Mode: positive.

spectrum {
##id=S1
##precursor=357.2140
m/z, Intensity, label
84.0438, 20, C4H6NO+
84.0803, 37, C5H10N+
85.0314, 12, 
86.0964, 35, C5H12N+
98.0594, 23, C5H8NO+
110.0710, 100, C5H8N3+
110.0972, 12, C7H12N+
112.0870, 12, C5H10N3+
120.0779, 25, 
127.0717, 11, 
127.0878, 19, 
128.0733, 15, 
129.1014, 48, C6H13N2O+
130.0498, 27, C5H8NO3+
130.0864, 11, C6H12NO2+
134.0570, 11, 
136.0806, 11, 
143.1167, 14, 
155.0799, 60, 
162.0596, 13, 
162.1153, 11, C10H14N2+•
163.0862, 12, C9H11N2O+
180.0778, 12, 
195.0882, 11, C8H11N4O2+
207.1304, 14, 
211.0062, 11, 
230.8958, 11, 
240.1652, 14, 
243.1034, 15, 
267.1091, 11, C13H17NO5+•
285.1951, 13, 
295.1224, 18, 
296.1150, 13, 
314.2050, 12, 
318.6685, 12, 
335.8483, 12, 
}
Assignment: Ion C16H29N4O5+, likely [M+H]+ of C16H28N4O5; structure open. This scan alone may not settle the call. (p = 0.72). Observed at 133 s.

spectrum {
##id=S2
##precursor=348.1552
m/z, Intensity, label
84.0788, 19, 
86.0930, 11, 
88.0383, 11, 
101.0697, 10, 
104.0505, 13, 
110.0664, 15, 
116.0700, 48, C5H10NO2+
118.0632, 14, 
120.0801, 10, C8H10N+
129.0680, 14, 
129.1002, 15, 
130.0488, 13, 
130.0655, 19, C9H8N+
131.0809, 17, C5H11N2O2+
132.0977, 14, 
146.0565, 30, C4H8N3O3+
154.0494, 12, C7H8NO3+
156.0783, 15, 
157.0946, 100, 
170.0620, 15, 
171.0760, 32, C7H11N2O3+
172.0589, 16, 
173.1287, 15, C8H17N2O2+
180.0822, 13, 
183.1141, 15, 
188.0715, 28, C11H10NO2+
189.0919, 11, C12H13O2+
198.0866, 17, C8H12N3O3+
205.0976, 22, C11H13N2O2+
208.0794, 10, 
217.0857, 14, C13H13O3+
220.0796, 10, 
223.0947, 16, C10H13N3O3+•
275.1247, 10, 
304.1620, 9, 
313.1302, 11, 
}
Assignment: Tentative composition C17H22N3O5+. (p = 0.53). Observed at 119 s.
Candidates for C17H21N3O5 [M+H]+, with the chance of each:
- CC(C)C(C(=O)NO)C(=O)NC(Cc1c[nH]c2ccccc12)C(=O)O: 6%
- NC(CCCC(=O)NC(Cc1c[nH]c2ccccc12)C(=O)O)C(=O)O (in silico): 4%
- something else: 90%

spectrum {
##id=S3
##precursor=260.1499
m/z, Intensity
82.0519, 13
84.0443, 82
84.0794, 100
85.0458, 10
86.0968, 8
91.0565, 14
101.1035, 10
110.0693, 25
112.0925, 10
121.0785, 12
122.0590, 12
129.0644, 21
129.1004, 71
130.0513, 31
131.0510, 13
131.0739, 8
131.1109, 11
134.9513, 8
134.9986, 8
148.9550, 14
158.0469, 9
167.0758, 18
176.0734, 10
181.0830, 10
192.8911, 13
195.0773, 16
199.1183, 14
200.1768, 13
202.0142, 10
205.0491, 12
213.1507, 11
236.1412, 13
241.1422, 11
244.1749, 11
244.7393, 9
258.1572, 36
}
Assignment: Small ions: 86.0968 C5H12N+, 84.0443 C4H6NO+. Observed at 121 s.

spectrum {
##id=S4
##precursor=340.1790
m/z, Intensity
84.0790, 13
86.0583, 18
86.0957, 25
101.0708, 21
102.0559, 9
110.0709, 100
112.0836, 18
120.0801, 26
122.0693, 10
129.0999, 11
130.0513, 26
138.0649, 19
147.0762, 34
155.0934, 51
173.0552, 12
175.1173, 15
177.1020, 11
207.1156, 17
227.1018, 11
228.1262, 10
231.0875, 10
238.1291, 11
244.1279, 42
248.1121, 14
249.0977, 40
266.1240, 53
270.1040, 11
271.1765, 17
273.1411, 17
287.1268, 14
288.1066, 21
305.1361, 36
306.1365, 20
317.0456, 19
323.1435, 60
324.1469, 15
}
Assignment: Tentative composition C18H22N5O2+. This scan alone may not settle the call. Observed at 125 s.

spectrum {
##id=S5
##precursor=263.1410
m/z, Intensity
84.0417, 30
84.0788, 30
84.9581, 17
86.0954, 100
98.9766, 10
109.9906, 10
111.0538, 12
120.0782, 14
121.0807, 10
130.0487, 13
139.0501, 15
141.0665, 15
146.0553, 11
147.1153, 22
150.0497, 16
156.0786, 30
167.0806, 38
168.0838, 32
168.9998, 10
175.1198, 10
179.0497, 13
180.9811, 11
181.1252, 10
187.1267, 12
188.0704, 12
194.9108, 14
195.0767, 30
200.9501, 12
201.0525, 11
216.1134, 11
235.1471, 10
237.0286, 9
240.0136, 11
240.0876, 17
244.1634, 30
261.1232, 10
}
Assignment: Ion formula C11H23N2O3S+; adduct and structure open. This scan alone may not settle the call. Observed at 125 s.

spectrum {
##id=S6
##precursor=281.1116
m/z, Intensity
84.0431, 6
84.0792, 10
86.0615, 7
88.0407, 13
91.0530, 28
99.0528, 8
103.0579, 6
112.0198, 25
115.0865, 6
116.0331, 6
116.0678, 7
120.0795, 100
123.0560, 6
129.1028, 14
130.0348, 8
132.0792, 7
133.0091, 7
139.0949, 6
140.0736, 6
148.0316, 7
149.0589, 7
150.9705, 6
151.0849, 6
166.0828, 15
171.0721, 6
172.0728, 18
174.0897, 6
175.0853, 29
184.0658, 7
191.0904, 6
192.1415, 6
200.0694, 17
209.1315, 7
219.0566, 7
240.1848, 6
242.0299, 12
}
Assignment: Ion formula C13H17N2O5+; adduct and structure open. This scan alone may not settle the call. Observed at 124 s.

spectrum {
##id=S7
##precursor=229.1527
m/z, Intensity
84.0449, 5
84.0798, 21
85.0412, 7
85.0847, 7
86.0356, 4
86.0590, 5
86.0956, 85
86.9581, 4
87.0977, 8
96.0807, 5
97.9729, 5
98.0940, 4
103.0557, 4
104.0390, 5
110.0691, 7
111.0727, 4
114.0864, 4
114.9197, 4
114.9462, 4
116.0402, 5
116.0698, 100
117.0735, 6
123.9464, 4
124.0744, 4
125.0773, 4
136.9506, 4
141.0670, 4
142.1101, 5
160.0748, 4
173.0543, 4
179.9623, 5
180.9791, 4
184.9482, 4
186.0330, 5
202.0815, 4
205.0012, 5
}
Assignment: Small ions: 116.0698 C5H10NO2+, 96.0807 C6H10N+, 86.0956 C5H12N+, 84.0798 C5H10N+. Observed at 129 s.

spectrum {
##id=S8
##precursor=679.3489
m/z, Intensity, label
110.0721, 52, C5H8N3+
117.0402, 11, 
153.0509, 11, 
183.0724, 12, 
187.1076, 14, C8H15N2O3+
212.1231, 11, C6H18N3O5+
231.1498, 13, C14H19N2O+
244.1263, 54, 
245.0711, 11, C16H9N2O+
249.0942, 13, 
255.1250, 12, C14H15N4O+
266.1236, 100, 
267.1216, 12, C14H19O5+
288.1074, 22, 
305.1335, 18, 
324.1443, 15, 
335.0434, 11, 
408.2336, 43, 
414.1660, 11, C21H24N3O6+
436.2329, 70, 
437.2335, 21, 
443.2260, 13, 
444.1591, 11, C14H22N9O8+
470.5645, 12, 
479.1472, 16, 
543.2901, 11, 
554.8829, 11, 
557.1033, 15, 
586.2306, 10, 
597.3281, 12, C28H41N10O5+ loss of CH6O4
620.5902, 15, 
621.9830, 12, 
640.2998, 12, 
654.0484, 11, 
676.3128, 11, 
679.3557, 27, precursor
}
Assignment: Tentative composition C29H47N10O9+. This scan alone may not settle the call. (p = 0.75). Observed at 132 s.
Candidates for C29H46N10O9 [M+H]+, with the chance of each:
- CC(C)CC(NC(=O)CNC(=O)C(CCC(N)=O)NC(=O)C(N)Cc1cnc[nH]1)C(=O)N1CCCC1C(=O)NC(CCC(N)=O)C(=O)O: 25%
- CC(NC(=O)C(NC(=O)C(Cc1cnc[nH]1)NC(=O)C(N)CCC(N)=O)C(C)C)C(=O)N1CCCC1C(=O)NC(CCC(N)=O)C(=O)O (in silico): 6%
- something else: 69%

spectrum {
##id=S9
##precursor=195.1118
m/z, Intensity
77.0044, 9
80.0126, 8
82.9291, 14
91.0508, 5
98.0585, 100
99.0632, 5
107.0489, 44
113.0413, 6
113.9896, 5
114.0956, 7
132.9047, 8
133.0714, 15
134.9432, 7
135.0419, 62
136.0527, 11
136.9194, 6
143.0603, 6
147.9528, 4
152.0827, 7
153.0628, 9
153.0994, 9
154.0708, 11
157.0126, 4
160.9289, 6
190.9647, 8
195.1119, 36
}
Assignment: Ion formula C10H15N2O2+; adduct and structure open. This scan alone may not settle the call. Much of the strong signal is not assigned to this ion. Observed at 123 s.

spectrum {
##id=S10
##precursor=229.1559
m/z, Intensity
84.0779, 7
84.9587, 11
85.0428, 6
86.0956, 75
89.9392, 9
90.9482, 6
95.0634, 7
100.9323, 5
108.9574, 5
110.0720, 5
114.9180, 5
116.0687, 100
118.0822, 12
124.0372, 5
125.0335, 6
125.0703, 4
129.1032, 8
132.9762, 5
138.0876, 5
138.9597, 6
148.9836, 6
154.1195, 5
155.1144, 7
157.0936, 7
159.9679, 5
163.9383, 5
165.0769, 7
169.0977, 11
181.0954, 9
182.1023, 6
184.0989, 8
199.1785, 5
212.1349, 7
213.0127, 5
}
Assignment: Ion formula C11H21N2O3+; adduct and structure open. This scan alone may not settle the call. Much of the strong signal is not assigned to this ion. Observed at 125 s.

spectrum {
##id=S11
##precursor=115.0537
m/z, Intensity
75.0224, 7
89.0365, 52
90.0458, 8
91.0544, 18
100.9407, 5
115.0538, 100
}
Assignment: Tentative composition C9H7+. This scan alone may not settle the call. Observed at 119 s.

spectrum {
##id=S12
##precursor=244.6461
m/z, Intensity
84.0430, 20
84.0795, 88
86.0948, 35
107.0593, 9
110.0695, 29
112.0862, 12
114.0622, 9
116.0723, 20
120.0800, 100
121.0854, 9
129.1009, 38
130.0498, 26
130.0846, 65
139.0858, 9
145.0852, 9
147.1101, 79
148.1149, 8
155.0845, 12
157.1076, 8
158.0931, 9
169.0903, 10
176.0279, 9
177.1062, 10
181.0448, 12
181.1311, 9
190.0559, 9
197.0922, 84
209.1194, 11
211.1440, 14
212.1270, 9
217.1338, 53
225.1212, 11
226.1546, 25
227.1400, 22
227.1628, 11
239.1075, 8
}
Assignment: No confident match or formula. Observed at 133 s.

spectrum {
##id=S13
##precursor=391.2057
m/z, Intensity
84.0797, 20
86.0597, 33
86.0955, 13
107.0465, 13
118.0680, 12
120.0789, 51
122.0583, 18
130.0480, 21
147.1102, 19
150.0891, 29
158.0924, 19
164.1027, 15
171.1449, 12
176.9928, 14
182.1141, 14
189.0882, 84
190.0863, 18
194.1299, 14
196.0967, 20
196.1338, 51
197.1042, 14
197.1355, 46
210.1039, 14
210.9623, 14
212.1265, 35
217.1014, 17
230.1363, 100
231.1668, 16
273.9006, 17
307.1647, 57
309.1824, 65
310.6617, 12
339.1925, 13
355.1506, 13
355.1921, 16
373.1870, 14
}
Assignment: Tentative composition C17H31N2O8+. This scan alone may not settle the call. Observed at 128 s.

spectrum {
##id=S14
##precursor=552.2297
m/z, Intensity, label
91.0505, 9, C2H7N2O2+
99.0417, 8, 
102.0515, 8, 
129.1021, 22, C6H13N2O+
136.0754, 91, C8H10NO+
148.0505, 7, C7H6N3O+
159.0775, 8, 
167.0844, 10, 
169.0564, 9, 
185.0908, 7, 
187.0779, 8, 
197.8968, 7, 
203.1023, 100, C8H15N2O4+
204.1035, 9, 
205.1038, 10, 
207.1140, 7, C11H15N2O2+
211.1135, 9, 
215.0583, 8, 
227.0984, 8, C5H15N4O6+
245.0293, 12, 
260.1216, 7, 
264.1027, 7, C17H14NO2+
282.9616, 7, 
301.1675, 11, 
329.1714, 8, C15H25N2O6+
336.0920, 7, 
354.1823, 8, C20H24N3O3+
385.2120, 9, C22H29N2O4+
398.9394, 9, 
415.1985, 9, 
417.9971, 10, 
420.3716, 11, 
440.7203, 7, 
486.0437, 10, 
507.2005, 9, 
550.1722, 7, 
}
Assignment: Tentative composition C24H34N5O10+. (p = 0.54). Observed at 126 s.

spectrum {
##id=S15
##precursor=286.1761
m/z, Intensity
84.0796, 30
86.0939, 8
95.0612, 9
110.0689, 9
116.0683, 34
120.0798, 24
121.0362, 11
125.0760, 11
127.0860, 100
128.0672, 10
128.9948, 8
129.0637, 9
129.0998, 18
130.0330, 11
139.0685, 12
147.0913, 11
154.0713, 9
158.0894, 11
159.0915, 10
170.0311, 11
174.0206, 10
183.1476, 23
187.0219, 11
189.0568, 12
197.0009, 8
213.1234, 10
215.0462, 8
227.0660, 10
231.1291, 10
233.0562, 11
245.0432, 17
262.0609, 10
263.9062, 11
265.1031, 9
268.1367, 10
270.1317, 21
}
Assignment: Ion formula C13H24N3O4+; adduct and structure open. This scan alone may not settle the call. Observed at 120 s.

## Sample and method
Source given for the study: multiple bacteria species
MS platform: maXis
Preparation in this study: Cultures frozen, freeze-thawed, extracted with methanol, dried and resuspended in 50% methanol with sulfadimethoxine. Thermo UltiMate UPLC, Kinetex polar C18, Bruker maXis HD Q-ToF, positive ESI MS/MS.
Sample metadata: material: bacterial culture; time: 72 h anaerobic incubation; extract: methanol; strain: Veillonella sp. 3_1_44; method: polar C18 reverse phase, positive ESI, maXis Q-ToF; medium: reinforced clostridial medium with bile salts
Title: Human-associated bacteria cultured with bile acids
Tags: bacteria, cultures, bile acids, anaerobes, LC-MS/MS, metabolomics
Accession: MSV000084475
